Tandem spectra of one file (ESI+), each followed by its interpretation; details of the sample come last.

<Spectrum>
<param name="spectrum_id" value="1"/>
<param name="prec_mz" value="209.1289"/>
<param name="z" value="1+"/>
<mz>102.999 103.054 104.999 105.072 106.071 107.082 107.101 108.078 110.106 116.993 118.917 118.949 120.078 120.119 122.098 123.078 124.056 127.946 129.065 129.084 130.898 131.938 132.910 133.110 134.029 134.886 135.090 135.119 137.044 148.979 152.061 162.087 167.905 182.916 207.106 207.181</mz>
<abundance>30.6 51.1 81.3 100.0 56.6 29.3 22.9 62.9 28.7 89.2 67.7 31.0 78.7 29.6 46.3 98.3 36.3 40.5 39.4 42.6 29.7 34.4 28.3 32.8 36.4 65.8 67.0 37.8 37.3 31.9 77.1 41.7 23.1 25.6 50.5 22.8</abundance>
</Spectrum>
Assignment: Ion formula probably C11H17N2O2+. Some main peaks are unassigned, so the spectrum may be mixed. Elutes at 1729 s.

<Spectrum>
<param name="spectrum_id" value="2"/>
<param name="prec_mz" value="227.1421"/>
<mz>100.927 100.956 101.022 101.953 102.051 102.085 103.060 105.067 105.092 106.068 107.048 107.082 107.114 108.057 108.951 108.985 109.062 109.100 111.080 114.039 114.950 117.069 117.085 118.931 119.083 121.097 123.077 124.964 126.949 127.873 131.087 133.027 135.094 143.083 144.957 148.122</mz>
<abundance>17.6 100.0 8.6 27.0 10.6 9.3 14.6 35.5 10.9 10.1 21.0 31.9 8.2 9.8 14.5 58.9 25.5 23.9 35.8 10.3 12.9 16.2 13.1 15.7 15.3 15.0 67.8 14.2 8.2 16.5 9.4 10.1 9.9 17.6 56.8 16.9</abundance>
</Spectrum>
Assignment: Low-mass fragments fit 121.097 C4H13N2O2+, 117.069 C9H9+, 109.100 C8H13+. Formula: undetermined. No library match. Elutes at 1800 s.

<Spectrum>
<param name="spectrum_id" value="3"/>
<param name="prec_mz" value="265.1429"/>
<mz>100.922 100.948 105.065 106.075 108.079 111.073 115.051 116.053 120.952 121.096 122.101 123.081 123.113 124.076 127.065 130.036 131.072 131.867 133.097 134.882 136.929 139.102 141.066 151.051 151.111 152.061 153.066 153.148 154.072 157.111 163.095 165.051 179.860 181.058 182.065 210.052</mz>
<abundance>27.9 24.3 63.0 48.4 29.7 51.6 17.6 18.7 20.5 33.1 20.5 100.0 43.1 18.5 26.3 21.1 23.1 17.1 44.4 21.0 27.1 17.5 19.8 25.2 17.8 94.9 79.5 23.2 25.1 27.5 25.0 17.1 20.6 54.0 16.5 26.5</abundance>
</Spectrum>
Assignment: Ion formula probably C15H21O4+. Some main peaks are unassigned, so the spectrum may be mixed. Elutes at 1757 s.

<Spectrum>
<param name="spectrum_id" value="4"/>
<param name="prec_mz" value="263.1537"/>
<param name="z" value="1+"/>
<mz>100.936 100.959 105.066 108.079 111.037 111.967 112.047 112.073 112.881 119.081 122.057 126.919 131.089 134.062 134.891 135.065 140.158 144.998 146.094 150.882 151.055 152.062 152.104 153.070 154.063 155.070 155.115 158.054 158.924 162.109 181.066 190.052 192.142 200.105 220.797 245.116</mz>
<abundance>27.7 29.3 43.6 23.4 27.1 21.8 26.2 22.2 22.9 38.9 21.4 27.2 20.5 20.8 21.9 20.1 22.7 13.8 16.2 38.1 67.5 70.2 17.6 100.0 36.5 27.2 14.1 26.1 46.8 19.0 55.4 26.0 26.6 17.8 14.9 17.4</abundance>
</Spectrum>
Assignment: Low-mass fragments fit 119.081 C4H11N2O2+. Ranked ion formulas (unconfirmed): C18H19N2+ (score 0.35, explains 26%). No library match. Elutes at 1768 s.

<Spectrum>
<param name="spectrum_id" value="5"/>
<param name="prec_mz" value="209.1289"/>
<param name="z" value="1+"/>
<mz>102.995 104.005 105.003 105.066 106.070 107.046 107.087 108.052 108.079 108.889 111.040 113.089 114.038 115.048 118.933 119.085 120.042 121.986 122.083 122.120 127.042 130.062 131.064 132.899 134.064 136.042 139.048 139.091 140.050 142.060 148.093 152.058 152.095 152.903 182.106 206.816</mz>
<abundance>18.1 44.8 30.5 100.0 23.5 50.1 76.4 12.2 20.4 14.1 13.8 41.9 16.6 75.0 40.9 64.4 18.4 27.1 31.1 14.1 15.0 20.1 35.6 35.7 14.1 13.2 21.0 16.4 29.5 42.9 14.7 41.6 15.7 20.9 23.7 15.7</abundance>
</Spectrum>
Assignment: Ion formula probably C11H17N2O2+. Some main peaks are unassigned, so the spectrum may be mixed. Elutes at 1764 s.

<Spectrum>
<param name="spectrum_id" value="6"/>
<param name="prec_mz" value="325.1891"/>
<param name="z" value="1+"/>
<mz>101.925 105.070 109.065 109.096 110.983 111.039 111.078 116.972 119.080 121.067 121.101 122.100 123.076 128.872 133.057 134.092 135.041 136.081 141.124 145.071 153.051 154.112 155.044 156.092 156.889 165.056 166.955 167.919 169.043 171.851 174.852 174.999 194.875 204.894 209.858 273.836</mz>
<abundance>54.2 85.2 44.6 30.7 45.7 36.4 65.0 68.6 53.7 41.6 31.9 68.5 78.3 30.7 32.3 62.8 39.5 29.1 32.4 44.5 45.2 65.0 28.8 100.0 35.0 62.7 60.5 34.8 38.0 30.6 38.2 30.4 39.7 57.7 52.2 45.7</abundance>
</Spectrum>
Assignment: Low-mass fragments fit 121.101 C9H13+, 109.065 C7H9O+, 105.070 C8H9+. Formula: undetermined. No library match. Elutes at 1718 s.

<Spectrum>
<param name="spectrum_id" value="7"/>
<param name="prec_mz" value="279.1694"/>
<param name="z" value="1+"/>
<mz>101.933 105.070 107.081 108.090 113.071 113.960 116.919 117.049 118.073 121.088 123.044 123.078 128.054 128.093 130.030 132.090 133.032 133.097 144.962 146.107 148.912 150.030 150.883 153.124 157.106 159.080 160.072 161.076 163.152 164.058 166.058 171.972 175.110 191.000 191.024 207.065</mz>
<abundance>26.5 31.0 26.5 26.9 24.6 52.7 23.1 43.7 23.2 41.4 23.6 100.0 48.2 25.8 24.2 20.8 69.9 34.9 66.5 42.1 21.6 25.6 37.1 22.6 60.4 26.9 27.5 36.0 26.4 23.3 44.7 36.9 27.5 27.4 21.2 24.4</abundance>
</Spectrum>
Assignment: Low-mass fragments fit 133.097 C5H13N2O2+, 123.044 C7H7O2+, 113.071 C5H9N2O+, 107.081 C3H11N2O2+, 105.070 C8H9+. Formula: undetermined. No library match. Elutes at 1712 s.

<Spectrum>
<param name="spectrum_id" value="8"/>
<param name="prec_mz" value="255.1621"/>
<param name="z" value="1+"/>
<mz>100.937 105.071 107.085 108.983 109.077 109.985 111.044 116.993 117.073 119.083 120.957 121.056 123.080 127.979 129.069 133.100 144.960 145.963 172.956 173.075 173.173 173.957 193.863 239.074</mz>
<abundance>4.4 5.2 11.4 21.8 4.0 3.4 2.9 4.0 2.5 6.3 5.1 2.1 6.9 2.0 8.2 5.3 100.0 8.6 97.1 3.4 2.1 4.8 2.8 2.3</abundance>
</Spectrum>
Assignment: Low-mass fragments fit 133.100 C10H13+, 107.085 C8H11+, 105.071 C8H9+. Formula: undetermined. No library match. Elutes at 1784 s.

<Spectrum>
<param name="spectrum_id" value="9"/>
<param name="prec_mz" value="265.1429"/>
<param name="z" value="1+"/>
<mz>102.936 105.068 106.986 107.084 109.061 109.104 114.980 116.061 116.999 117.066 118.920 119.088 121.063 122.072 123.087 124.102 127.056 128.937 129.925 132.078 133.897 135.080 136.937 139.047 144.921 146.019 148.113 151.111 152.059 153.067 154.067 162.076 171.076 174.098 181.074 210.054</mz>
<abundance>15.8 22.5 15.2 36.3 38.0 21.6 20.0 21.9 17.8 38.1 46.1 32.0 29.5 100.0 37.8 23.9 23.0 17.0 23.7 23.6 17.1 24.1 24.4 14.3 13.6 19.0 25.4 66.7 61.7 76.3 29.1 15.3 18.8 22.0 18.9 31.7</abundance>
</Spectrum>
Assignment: Likely formula C15H20O4 ([M+H]+, ion C15H21O4+). Some main peaks are unassigned, so the spectrum may be mixed. Elutes at 1732 s.

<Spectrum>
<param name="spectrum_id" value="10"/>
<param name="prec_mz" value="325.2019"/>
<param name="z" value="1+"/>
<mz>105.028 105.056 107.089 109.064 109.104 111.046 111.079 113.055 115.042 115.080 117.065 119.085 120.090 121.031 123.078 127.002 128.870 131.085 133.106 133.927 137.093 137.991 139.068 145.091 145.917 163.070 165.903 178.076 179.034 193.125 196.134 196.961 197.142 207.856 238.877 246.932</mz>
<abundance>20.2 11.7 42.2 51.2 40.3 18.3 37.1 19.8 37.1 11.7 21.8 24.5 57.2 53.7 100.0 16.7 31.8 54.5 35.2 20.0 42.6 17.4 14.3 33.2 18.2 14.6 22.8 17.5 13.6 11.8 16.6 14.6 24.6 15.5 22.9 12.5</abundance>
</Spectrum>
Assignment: Ion formula probably C18H29O5+. This spectrum alone may not be enough to confirm it. Some main peaks are unassigned, so the spectrum may be mixed. Elutes at 1723 s.

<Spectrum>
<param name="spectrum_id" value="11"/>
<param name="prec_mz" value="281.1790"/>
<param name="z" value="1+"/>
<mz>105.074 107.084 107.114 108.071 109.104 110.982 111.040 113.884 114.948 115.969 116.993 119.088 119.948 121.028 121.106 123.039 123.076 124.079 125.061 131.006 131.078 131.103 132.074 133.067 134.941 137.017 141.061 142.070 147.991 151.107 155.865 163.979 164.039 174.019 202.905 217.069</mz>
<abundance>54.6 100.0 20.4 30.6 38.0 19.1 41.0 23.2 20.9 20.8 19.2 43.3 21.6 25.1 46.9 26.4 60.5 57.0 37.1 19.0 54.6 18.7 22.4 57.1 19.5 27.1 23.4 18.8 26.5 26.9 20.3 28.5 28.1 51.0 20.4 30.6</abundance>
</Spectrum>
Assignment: Formula: undetermined. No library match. Elutes at 1767 s.

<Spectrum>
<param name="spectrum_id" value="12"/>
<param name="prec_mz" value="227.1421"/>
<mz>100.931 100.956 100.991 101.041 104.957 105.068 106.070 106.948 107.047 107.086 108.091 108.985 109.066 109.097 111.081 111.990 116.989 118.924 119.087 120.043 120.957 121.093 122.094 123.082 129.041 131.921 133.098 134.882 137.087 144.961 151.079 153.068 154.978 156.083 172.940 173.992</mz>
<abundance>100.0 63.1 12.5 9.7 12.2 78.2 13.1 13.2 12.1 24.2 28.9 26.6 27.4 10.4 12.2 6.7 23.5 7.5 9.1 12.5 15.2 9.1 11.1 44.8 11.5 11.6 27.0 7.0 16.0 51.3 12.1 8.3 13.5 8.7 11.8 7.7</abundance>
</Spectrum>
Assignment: Low-mass fragments fit 111.081 C7H11O+, 107.086 C8H11+. Formula: undetermined. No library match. Elutes at 1744 s.

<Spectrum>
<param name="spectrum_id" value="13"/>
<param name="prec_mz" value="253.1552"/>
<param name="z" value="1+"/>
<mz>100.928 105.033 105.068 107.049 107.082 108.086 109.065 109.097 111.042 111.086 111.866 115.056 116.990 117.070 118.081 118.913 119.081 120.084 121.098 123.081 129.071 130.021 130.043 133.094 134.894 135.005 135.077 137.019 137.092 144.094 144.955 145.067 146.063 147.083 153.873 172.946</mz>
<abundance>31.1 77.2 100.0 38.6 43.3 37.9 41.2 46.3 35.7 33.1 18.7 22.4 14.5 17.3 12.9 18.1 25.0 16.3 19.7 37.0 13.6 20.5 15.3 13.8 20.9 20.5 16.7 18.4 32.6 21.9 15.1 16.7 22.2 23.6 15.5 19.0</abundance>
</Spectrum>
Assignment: Low-mass fragments fit 129.071 C10H9+, 121.098 C4H13N2O2+, 119.081 C4H11N2O2+, 117.070 C9H9+. Formula: undetermined. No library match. Elutes at 1740 s.

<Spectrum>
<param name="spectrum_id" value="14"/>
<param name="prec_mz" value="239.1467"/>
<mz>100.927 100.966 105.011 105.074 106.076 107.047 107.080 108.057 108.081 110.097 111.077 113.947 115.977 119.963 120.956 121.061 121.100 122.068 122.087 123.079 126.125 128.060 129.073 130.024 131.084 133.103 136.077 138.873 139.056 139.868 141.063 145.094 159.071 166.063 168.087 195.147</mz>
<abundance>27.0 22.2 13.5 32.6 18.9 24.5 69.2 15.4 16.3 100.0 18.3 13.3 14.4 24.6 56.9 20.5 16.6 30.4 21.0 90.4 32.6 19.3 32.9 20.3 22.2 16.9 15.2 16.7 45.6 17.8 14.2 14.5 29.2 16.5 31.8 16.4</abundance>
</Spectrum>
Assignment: Low-mass fragments fit 110.097 C7H12N+. Formula: undetermined. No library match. Elutes at 1791 s.

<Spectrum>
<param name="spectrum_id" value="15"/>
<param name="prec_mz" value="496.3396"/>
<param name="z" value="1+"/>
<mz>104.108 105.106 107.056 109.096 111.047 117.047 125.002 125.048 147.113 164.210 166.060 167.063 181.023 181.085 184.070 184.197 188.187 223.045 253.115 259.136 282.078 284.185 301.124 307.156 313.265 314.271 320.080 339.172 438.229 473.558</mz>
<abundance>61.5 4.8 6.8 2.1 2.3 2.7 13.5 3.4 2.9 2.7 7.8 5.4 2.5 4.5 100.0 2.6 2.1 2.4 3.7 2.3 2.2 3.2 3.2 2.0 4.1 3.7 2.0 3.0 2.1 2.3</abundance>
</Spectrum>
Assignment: Ion formula probably C24H51NO7P+. This spectrum alone may not be enough to confirm it. Elutes at 1762 s.

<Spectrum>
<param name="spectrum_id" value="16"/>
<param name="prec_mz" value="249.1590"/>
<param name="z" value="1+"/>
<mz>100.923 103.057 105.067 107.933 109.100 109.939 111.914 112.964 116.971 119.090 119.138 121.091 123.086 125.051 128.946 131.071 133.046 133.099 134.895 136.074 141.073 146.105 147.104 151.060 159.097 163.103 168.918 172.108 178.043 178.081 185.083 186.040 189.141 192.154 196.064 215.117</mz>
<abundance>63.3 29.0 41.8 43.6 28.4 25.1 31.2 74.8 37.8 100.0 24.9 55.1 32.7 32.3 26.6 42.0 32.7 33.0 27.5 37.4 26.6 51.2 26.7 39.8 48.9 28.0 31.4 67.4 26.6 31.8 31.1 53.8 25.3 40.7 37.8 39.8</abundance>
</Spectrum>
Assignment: Formula: undetermined. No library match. Elutes at 1696 s.

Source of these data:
Listed for the study as a whole: rat, mouse
Mass spectrometer: 6530 QTOF/MS
Preparation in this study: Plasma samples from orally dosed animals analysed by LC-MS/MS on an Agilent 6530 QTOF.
This injection: material: plasma
Data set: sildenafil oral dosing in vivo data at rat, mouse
